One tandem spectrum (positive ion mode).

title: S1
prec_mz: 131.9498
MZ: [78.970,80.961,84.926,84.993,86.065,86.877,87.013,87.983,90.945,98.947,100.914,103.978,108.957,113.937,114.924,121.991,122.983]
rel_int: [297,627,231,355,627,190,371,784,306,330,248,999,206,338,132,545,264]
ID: Reads as inorganic or metal-containing ion. tR 1.9 min.

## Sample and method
Acquired on: maXis
Run type: blank
Study: 20200205 FecalKit LCMS Evaluation
Tags: fecal, swabs
Repository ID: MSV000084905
